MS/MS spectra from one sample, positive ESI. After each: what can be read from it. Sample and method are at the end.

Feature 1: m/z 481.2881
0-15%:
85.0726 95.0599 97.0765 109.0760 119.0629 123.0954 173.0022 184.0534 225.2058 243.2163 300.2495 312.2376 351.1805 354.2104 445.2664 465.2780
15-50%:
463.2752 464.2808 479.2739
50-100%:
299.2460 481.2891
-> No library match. Formula: undetermined. Neutral losses: H2O to 463.2752. By mass alone: 109.0760 C6H9N2+. Observed at 4.6 min.

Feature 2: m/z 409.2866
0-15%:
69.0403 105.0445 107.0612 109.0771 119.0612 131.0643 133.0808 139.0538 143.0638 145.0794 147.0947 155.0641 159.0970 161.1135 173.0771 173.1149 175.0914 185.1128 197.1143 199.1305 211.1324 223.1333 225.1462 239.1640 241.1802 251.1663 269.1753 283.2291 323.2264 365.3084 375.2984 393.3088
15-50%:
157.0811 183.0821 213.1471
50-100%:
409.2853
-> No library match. Formula: undetermined. Neutral losses: H2S to 375.2984. By mass alone: 105.0445 C6H5N2+. Observed at 6.0 min.

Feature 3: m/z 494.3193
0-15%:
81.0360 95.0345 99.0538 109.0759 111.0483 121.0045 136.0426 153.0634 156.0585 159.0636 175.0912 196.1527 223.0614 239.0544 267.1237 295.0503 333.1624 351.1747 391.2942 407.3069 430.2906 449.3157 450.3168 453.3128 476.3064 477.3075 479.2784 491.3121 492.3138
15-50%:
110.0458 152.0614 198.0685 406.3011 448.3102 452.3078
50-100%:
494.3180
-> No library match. Formula: undetermined. Neutral losses: H2O to 476.3064, C2H2O to 452.3078. By mass alone: 109.0759 C6H9N2+, 95.0345 C3H3N4+. Observed at 4.0 min.

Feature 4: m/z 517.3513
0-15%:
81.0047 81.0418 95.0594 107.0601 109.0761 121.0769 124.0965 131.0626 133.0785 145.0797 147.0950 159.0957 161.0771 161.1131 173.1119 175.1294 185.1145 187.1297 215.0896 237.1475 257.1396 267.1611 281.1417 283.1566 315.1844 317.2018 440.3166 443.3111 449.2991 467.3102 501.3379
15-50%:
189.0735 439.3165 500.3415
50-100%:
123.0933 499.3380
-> Tentative composition C29H50NaO6+. Observed at 5.6 min.

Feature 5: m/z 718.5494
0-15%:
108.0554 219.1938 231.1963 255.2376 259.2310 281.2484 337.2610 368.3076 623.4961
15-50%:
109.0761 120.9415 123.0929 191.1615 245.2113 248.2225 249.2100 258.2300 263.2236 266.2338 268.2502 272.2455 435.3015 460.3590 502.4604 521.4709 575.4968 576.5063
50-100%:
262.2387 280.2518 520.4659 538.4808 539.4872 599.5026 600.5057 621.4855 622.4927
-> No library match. Formula: undetermined. By mass alone: 109.0761 C6H9N2+, 108.0554 C5H6N3+. Observed at 6.1 min.

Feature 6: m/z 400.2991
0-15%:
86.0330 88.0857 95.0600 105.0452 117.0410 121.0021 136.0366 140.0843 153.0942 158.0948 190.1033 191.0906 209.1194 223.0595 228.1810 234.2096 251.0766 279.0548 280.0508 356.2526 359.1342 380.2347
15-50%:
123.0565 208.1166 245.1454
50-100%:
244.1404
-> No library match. Formula: undetermined. By mass alone: 105.0452 C6H5N2+, 95.0600 C5H7N2+. Observed at 4.1 min.

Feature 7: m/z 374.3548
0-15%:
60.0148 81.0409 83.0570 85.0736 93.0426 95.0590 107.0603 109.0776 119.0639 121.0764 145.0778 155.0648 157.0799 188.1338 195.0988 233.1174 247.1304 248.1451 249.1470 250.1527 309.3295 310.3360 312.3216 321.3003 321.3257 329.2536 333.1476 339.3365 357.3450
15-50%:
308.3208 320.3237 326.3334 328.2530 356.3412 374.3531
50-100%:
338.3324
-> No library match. Formula: undetermined. Neutral losses: 2 H2O to 338.3324, 3 H2O to 320.3237. Observed at 5.5 min.

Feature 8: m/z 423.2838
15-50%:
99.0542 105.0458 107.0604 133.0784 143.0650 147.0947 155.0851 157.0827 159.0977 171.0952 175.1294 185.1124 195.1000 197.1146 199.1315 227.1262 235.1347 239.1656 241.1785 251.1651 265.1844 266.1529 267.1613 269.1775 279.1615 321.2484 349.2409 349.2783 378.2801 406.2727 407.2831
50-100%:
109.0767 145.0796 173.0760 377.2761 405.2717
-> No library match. Formula: undetermined. Neutral losses: H2O to 405.2717, CH2O2 to 377.2761. By mass alone: 155.0851 C12H11+, 109.0767 C6H9N2+, 107.0604 C6H7N2+. Observed at 6.2 min.

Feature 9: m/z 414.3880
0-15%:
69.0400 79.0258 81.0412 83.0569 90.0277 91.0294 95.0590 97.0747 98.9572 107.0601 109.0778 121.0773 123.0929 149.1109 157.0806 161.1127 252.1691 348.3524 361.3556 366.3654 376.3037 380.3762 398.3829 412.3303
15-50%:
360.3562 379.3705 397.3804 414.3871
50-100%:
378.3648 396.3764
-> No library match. Formula: undetermined. Neutral losses: H2O to 396.3764, 2 H2O to 378.3648, 3 H2O to 360.3562. Observed at 5.8 min.

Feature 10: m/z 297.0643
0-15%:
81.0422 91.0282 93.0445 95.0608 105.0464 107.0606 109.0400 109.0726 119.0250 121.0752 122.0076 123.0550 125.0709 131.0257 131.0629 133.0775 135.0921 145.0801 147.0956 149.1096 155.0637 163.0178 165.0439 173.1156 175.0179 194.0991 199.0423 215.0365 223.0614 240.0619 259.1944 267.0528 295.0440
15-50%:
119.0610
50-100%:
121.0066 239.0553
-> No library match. Formula: undetermined. By mass alone: 135.0921 C8H11N2+, 121.0752 C7H9N2+, 107.0606 C6H7N2+, 95.0608 C5H7N2+, 93.0445 C5H5N2+. Observed at 4.0 min.

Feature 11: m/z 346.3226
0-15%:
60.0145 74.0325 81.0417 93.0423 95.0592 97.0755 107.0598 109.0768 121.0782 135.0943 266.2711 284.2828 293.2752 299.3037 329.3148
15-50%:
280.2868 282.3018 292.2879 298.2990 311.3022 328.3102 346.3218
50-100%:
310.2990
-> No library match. Formula: undetermined. Neutral losses: H2O to 328.3102. By mass alone: 109.0768 C6H9N2+. Observed at 5.1 min.

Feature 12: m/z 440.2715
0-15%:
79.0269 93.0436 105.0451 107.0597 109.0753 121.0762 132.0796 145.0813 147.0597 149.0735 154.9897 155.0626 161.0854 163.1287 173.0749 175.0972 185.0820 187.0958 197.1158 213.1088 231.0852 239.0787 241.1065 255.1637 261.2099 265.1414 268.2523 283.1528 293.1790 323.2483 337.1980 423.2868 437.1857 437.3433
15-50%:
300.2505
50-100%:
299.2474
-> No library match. Formula: undetermined. By mass alone: 121.0762 C7H9N2+, 109.0753 C6H9N2+, 107.0597 C6H7N2+. Observed at 4.8 min.

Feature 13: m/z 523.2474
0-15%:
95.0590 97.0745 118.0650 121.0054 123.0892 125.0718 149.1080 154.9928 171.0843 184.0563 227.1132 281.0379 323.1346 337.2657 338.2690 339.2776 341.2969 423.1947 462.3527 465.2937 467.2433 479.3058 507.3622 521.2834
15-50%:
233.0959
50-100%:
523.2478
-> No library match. Formula: undetermined. By mass alone: 125.0718 C6H9N2O+, 118.0650 C8H8N+. Observed at 6.1 min.

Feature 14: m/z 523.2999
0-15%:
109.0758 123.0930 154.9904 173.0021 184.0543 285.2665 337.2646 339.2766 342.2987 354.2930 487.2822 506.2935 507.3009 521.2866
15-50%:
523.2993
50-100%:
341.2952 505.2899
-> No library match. Candidate ion formulas, none certain: C31H43N2O3S+ (82% of fragment height). The first would be C31H42N2O3S as [M+H]+. Under C31H43N2O3S+: main product ions: 505.2899 C31H41N2O2S+, 341.2952 C23H37N2+, 337.2646 C23H33N2+, 173.0021 C5H5N2O3S+, 109.0758 C6H9N2+. Neutral losses: H2O to 505.2899. Observed at 5.2 min.

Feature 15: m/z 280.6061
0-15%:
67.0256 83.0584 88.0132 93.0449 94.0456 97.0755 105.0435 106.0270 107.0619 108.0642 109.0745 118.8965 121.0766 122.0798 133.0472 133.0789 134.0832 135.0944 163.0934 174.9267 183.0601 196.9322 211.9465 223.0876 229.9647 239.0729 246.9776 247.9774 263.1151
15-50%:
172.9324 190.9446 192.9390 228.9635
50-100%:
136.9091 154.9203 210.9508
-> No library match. Formula: undetermined. Observed at 4.8 min.

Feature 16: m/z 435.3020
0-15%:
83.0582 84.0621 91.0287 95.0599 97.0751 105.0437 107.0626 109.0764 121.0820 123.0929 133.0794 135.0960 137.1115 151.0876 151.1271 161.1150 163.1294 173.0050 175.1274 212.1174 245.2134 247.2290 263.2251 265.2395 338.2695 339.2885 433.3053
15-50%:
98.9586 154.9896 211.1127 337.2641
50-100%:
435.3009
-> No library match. Formula: undetermined. By mass alone: 109.0764 C6H9N2+, 95.0599 C5H7N2+, 91.0287 C5H3N2+. Observed at 6.2 min.

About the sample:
Sample origin: Scutiger ellisii
Mass spectrometer: impact HD
Setting: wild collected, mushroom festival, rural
Material: mushroom fruiting body tissue
Extract: methanol
Project: Mount Pisgah Mushrooms 2019 Samples
MassIVE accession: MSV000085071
